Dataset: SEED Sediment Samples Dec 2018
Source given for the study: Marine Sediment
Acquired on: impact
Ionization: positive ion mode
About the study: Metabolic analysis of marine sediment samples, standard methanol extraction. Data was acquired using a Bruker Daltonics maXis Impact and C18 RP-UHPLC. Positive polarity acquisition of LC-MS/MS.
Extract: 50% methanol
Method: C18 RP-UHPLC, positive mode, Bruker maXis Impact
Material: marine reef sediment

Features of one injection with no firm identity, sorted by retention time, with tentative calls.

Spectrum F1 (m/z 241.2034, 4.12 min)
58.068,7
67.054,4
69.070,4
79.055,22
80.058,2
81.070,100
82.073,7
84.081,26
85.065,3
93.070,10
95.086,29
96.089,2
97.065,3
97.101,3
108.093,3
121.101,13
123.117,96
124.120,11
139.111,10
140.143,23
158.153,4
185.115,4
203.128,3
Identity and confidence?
Small ions: 140.143 C9H18N+, 84.081 C5H10N+. Commonly read as 84.081 (lysine or pipecolate immonium), though other structures fit.

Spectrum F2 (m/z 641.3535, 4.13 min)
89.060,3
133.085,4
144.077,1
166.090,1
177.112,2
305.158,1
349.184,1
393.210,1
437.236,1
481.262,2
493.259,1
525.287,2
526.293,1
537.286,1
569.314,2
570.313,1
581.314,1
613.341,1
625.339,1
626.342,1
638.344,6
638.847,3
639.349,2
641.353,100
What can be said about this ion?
Small ions: 133.085 C6H13O3+, 89.060 C4H9O2+. Commonly read as 133.085 (polyethylene glycol unit), 89.060 (polyethylene glycol unit), though other structures fit.

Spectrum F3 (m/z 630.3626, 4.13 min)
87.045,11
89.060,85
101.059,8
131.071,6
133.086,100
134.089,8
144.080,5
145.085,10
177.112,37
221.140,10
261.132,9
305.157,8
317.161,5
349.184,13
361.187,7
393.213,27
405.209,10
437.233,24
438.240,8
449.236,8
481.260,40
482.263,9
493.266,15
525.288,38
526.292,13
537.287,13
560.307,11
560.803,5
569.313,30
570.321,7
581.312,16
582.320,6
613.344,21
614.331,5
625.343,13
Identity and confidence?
Small ions: 144.080 C10H10N+, 133.086 C6H13O3+, 101.059 C5H9O2+, 89.060 C4H9O2+. Commonly read as 133.086 (polyethylene glycol unit), 89.060 (polyethylene glycol unit), though other structures fit.

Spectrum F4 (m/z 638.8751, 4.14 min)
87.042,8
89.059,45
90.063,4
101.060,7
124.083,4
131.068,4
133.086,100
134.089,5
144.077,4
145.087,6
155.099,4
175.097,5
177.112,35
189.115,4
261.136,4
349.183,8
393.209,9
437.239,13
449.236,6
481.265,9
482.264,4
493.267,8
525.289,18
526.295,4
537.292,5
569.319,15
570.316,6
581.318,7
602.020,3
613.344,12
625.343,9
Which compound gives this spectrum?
Small ions: 133.086 C6H13O3+, 101.060 C5H9O2+, 89.059 C4H9O2+. Commonly read as 133.086 (polyethylene glycol unit), 89.059 (polyethylene glycol unit), though other structures fit.

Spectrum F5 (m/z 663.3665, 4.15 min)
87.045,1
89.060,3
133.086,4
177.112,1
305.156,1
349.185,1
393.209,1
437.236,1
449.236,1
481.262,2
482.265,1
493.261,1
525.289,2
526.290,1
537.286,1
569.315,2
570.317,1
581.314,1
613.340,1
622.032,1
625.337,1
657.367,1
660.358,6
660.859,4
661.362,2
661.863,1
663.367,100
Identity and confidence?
Small ions: 133.086 C6H13O3+, 89.060 C4H9O2+. Commonly read as 133.086 (polyethylene glycol unit), 89.060 (polyethylene glycol unit), though other structures fit.

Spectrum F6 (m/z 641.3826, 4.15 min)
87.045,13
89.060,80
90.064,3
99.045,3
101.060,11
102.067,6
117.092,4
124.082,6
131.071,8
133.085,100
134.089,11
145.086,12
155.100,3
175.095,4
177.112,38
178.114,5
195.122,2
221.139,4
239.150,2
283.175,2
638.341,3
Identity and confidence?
Small ions: 145.086 C7H13O3+, 133.085 C6H13O3+, 101.060 C5H9O2+, 89.060 C4H9O2+. Commonly read as 133.085 (polyethylene glycol unit), 89.060 (polyethylene glycol unit), though other structures fit.

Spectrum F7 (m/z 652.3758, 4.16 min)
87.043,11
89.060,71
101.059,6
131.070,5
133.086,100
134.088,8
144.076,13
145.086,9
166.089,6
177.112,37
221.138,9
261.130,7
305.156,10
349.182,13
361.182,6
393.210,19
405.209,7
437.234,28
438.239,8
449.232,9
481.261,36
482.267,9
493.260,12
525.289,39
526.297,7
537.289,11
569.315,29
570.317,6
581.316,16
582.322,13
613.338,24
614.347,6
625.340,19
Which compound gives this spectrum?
Small ions: 145.086 C7H13O3+, 144.076 C5H10N3O2+, 133.086 C6H13O3+, 131.070 C6H11O3+, 89.060 C4H9O2+. Commonly read as 133.086 (polyethylene glycol unit), 89.060 (polyethylene glycol unit), though other structures fit.

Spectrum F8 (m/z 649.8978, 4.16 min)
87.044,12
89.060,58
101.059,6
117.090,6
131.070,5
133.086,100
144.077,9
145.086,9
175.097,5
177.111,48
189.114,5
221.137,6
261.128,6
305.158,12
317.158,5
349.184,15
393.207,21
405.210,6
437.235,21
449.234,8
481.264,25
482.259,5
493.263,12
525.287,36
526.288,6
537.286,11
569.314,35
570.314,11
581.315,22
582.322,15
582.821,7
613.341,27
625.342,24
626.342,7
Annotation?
Small ions: 145.086 C7H13O3+, 144.077 C5H10N3O2+, 133.086 C6H13O3+, 101.059 C5H9O2+, 89.060 C4H9O2+, 87.044 C4H7O2+. Commonly read as 133.086 (polyethylene glycol unit), 89.060 (polyethylene glycol unit), though other structures fit.

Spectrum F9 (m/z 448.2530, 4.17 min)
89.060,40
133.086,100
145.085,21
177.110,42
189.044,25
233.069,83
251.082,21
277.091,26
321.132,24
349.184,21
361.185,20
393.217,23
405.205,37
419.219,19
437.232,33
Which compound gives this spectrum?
Small ions: 133.086 C6H13O3+, 89.060 C4H9O2+. Commonly read as 133.086 (polyethylene glycol unit), 89.060 (polyethylene glycol unit), though other structures fit.

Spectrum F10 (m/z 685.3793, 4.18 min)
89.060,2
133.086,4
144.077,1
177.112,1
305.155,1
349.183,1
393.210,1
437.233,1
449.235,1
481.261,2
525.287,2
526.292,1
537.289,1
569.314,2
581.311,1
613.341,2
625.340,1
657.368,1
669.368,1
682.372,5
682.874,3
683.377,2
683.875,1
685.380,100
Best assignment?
Small ions: 144.077 C5H10N3O2+, 133.086 C6H13O3+, 89.060 C4H9O2+. Commonly read as 133.086 (polyethylene glycol unit), 89.060 (polyethylene glycol unit), though other structures fit.

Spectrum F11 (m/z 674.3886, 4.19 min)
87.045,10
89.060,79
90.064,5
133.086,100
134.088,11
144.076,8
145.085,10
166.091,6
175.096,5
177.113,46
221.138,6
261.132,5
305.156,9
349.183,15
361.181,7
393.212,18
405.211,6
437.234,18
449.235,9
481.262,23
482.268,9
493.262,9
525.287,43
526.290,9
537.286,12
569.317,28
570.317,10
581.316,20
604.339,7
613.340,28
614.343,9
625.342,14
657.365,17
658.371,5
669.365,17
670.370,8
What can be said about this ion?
Small ions: 144.076 C5H10N3O2+, 133.086 C6H13O3+, 89.060 C4H9O2+. Commonly read as 133.086 (polyethylene glycol unit), 89.060 (polyethylene glycol unit), though other structures fit.

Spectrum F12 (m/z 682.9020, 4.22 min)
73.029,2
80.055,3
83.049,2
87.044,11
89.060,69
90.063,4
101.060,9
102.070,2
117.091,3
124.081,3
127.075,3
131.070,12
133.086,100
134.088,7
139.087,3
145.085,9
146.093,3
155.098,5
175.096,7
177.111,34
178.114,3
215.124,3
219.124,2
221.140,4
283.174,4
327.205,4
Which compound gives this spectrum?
Small ions: 133.086 C6H13O3+, 131.070 C6H11O3+, 101.060 C5H9O2+, 89.060 C4H9O2+, 87.044 C4H7O2+. Commonly read as 133.086 (polyethylene glycol unit), 89.060 (polyethylene glycol unit), though other structures fit.

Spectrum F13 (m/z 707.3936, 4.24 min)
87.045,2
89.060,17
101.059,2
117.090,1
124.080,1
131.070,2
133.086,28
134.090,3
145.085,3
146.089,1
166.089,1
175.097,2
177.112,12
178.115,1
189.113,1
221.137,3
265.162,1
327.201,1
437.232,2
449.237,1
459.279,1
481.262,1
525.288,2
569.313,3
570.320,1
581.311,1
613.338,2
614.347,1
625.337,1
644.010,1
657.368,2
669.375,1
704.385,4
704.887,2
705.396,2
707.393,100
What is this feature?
Small ions: 133.086 C6H13O3+, 131.070 C6H11O3+, 89.060 C4H9O2+. Commonly read as 133.086 (polyethylene glycol unit), 89.060 (polyethylene glycol unit), though other structures fit.

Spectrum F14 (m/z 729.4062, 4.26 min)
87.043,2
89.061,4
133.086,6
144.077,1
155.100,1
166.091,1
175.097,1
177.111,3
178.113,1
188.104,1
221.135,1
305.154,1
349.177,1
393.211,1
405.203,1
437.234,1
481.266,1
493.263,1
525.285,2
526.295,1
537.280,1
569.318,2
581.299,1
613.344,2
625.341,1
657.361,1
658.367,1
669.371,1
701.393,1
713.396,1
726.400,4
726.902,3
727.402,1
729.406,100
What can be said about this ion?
Small ions: 144.077 C5H10N3O2+, 133.086 C6H13O3+. Commonly read as 133.086 (polyethylene glycol unit), though other structures fit.

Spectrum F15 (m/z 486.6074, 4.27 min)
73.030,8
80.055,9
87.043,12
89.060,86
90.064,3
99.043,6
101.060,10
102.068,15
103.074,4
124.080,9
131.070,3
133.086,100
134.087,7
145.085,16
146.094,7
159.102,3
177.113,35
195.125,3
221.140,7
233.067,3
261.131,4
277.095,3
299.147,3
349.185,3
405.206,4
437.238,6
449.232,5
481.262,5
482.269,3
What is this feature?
Small ions: 133.086 C6H13O3+, 89.060 C4H9O2+. Commonly read as 133.086 (polyethylene glycol unit), 89.060 (polyethylene glycol unit), though other structures fit.

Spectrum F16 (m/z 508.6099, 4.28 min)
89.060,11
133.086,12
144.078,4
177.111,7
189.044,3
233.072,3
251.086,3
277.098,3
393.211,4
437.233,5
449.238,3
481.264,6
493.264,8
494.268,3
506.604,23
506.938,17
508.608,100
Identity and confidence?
Small ions: 133.086 C6H13O3+, 89.060 C4H9O2+. Commonly read as 133.086 (polyethylene glycol unit), 89.060 (polyethylene glycol unit), though other structures fit.
